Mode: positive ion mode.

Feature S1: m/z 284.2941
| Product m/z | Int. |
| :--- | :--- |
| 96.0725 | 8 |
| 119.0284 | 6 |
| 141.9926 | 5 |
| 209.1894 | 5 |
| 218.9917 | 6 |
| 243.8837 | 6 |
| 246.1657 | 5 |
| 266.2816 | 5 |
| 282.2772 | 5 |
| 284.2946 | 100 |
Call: Best ion formula, uncertain: C18H38NO+. It comes off at 10.7 min.

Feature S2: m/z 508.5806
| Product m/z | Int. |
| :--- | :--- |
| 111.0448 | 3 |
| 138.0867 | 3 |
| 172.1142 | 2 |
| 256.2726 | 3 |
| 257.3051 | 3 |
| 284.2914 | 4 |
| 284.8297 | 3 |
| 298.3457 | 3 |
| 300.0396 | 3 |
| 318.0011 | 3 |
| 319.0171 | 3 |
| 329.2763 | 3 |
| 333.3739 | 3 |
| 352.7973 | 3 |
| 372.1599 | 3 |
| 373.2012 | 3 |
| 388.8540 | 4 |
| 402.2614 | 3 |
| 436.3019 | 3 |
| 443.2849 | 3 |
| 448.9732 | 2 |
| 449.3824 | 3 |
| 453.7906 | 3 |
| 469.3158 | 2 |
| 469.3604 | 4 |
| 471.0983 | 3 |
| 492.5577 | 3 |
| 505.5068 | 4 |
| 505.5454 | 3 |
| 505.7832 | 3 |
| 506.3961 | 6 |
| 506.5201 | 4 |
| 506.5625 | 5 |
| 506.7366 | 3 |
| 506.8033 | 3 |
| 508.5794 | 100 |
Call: Best ion formula, uncertain: C35H74N+. This scan alone may not settle the call. It comes off at 11.5 min.

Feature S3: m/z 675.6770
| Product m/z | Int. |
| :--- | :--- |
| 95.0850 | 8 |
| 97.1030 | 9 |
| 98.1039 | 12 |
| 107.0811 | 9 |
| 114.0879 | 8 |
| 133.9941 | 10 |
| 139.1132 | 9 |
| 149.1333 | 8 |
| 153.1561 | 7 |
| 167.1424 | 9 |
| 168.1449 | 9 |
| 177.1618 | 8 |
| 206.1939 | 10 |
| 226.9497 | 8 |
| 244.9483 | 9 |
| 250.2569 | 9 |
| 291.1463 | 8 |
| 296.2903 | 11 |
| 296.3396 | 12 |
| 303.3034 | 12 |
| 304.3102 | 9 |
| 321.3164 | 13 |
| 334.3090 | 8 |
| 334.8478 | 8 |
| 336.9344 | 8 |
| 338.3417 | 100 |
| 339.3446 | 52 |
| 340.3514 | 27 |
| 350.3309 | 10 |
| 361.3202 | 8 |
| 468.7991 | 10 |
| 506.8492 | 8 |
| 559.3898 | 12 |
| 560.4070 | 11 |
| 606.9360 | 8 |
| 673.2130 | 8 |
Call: Best ion formula, uncertain: C44H87N2O2+. Another ion of the same compound would help confirm this. It comes off at 10.5 min.

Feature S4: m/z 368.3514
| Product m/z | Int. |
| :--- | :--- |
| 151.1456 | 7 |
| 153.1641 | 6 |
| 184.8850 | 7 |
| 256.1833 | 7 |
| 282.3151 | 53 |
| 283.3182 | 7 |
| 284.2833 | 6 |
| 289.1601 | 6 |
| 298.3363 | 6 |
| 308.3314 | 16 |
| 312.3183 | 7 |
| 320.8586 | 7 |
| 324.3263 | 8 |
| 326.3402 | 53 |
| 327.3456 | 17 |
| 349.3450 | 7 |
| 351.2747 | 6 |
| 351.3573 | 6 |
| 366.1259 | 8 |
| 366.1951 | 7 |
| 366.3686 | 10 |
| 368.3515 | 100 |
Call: Best ion formula, uncertain: C23H46NO2+. It comes off at 11.5 min.
Fragment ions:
  153.1641 C11H21+
  282.3151 C19H40N+ (loss of C4H6O2)
  308.3314 C21H42N+ (loss of C2H4O2)
  324.3263 C21H42NO+ (loss of C2H4O)
  326.3402 C21H44NO+ (loss of C2H2O)
  368.3515 C23H46NO2+ precursor

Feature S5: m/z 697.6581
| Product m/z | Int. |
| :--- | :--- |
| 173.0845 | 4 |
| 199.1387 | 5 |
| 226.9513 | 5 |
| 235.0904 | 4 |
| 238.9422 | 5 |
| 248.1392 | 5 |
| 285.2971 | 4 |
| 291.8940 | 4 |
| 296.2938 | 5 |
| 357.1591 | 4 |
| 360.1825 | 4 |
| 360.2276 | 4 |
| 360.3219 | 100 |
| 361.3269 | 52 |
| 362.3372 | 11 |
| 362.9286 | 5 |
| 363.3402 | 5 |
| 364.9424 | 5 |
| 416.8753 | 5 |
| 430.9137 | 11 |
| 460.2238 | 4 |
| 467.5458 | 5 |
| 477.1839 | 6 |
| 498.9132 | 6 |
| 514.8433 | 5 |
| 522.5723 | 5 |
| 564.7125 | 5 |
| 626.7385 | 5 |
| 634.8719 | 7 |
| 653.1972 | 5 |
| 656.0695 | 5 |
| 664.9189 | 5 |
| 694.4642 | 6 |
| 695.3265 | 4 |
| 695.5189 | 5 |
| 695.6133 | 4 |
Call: Best ion formula, uncertain: C44H86N2NaO2+. This scan alone may not settle the call. It comes off at 10.5 min.
Fragment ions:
  296.2938 C19H38NO+

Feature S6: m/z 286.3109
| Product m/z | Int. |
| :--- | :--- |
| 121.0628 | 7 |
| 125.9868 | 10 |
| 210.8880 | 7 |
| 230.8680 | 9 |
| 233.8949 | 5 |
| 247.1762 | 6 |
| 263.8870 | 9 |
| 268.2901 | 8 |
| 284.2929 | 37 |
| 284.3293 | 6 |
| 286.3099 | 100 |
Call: Best ion formula, uncertain: C18H40NO+. It comes off at 11.0 min.

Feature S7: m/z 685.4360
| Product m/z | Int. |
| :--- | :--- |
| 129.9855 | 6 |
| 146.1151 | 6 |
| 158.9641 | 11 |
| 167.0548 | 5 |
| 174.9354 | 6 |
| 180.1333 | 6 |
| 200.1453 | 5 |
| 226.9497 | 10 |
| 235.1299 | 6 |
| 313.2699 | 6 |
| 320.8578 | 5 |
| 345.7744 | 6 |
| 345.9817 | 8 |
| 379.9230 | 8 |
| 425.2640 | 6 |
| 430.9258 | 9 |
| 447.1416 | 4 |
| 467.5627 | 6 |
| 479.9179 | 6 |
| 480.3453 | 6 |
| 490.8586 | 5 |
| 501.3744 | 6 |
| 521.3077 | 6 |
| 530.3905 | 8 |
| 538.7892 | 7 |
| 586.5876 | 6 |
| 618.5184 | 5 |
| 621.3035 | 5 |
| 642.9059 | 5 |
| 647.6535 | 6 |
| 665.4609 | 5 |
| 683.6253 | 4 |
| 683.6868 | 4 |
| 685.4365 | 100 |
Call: Best ion formula, uncertain: C42H63NaO4P+. Another ion of the same compound would help confirm this. It comes off at 11.1 min.

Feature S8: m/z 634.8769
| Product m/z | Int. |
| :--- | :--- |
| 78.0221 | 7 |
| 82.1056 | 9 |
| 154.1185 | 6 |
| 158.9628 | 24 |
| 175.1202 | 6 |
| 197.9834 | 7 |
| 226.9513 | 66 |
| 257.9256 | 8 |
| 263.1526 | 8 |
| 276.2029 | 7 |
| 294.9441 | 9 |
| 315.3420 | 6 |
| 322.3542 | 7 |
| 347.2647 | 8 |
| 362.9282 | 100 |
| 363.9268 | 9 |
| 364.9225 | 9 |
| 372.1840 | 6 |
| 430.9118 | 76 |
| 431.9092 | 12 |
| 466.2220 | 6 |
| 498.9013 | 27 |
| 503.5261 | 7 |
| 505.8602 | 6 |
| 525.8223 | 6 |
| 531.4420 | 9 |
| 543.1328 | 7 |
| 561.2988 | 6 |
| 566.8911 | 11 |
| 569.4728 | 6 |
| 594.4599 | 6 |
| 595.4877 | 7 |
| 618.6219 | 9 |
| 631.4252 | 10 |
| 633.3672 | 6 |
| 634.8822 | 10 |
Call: Reads as inorganic or metal-containing ion. It comes off at 11.5 min.

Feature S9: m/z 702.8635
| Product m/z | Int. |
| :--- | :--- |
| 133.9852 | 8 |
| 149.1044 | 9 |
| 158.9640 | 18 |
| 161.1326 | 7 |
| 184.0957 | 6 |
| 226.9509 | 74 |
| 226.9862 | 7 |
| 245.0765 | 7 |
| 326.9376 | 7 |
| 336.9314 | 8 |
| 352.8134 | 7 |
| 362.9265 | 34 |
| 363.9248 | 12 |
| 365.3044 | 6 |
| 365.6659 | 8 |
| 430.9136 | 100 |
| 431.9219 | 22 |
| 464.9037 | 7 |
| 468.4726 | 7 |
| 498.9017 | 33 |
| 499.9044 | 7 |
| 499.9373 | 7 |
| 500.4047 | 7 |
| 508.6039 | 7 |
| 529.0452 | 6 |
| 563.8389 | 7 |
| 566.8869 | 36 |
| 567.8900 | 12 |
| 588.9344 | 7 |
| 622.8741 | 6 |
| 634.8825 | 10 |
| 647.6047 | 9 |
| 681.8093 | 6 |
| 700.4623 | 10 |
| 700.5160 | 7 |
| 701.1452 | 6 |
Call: Reads as salt cluster ion (C10H6O16F6Na9+). It comes off at 11.3 min.

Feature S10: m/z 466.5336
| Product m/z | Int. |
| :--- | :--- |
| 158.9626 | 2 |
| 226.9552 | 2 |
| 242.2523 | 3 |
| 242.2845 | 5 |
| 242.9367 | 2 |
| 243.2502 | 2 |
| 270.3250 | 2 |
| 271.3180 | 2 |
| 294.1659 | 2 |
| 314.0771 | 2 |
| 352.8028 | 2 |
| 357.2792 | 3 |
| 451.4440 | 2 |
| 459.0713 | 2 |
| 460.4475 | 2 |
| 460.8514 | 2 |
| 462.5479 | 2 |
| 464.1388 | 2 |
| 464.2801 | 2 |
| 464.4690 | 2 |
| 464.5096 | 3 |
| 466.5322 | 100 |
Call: Best ion formula, uncertain: C32H68N+. This scan alone may not settle the call. It comes off at 11.1 min.

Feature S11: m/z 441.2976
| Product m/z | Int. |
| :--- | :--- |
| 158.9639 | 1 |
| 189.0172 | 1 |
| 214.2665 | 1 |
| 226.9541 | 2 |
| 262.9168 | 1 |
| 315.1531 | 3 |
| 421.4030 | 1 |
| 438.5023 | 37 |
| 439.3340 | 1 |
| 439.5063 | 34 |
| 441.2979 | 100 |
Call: Best ion formula, uncertain: C26H42NaO4+. It comes off at 10.9 min.

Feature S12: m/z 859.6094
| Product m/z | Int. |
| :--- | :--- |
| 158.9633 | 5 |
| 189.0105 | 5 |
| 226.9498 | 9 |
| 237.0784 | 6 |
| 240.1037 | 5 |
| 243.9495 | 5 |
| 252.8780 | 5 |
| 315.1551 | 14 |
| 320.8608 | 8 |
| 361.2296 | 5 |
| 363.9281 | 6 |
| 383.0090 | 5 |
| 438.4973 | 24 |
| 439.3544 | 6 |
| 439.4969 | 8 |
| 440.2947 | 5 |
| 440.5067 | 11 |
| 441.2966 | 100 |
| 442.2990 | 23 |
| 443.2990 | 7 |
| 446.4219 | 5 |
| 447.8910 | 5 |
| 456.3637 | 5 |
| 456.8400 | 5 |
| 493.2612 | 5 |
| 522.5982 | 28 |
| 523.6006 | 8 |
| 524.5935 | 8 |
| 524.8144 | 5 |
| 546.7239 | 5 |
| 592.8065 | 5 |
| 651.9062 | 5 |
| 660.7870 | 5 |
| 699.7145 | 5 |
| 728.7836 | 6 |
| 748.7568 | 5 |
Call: Composition C52H84NaO8+; not identified further. This scan alone may not settle the call. It comes off at 10.9 min.
Fragment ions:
  237.0784 C12H13O5+

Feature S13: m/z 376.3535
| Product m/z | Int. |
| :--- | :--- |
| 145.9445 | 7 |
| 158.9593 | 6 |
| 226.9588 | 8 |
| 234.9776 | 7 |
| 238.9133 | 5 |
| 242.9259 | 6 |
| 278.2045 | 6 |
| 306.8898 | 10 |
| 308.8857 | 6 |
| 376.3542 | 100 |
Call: Best ion formula, uncertain: C23H47NNaO+. Another ion of the same compound would help confirm this. It comes off at 10.9 min.

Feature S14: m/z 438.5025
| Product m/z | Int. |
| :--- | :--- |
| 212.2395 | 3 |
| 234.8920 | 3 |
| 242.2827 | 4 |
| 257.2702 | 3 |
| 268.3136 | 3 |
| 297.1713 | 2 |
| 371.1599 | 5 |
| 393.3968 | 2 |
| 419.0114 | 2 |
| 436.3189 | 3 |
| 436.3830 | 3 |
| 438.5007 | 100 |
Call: Best ion formula, uncertain: C30H64N+. This scan alone may not settle the call. It comes off at 11.3 min.

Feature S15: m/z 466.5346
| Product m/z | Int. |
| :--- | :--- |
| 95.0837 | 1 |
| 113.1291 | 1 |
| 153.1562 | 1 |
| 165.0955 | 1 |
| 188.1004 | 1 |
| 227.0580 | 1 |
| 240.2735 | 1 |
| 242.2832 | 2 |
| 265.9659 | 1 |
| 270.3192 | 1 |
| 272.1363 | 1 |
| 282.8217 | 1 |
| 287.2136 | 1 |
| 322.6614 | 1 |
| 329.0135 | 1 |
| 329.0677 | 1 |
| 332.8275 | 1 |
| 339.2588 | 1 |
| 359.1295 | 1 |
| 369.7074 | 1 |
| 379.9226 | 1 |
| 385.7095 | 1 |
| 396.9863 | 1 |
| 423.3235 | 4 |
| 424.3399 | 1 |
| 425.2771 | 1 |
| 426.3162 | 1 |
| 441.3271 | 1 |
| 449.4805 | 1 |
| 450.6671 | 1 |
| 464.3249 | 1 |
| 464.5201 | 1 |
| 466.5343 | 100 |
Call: Best ion formula, uncertain: C32H68N+. This scan alone may not settle the call. It comes off at 10.6 min.

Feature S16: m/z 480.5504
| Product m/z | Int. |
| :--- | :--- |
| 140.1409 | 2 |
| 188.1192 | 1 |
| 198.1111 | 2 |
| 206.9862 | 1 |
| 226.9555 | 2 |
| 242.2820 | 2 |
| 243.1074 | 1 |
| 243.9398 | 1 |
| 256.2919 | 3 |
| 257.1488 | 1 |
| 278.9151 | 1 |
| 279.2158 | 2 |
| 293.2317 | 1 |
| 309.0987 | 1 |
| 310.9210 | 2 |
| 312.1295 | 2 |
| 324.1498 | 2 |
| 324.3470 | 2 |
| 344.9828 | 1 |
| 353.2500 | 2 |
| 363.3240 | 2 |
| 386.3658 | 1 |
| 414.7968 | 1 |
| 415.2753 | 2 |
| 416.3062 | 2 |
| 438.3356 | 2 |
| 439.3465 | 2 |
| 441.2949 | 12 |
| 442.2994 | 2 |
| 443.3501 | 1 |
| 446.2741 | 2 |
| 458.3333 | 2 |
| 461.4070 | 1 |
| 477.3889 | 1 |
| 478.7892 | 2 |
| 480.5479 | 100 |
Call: Best ion formula, uncertain: C33H70N+. This scan alone may not settle the call. It comes off at 11.2 min.

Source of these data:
Organism or sample type: Cyanobacteria
Mass spectrometer: maXis
Preparation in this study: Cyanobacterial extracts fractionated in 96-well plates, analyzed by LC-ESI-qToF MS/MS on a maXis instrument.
Method: LC-ESI-qToF MS/MS, maXis
Title: Cyanobacteria
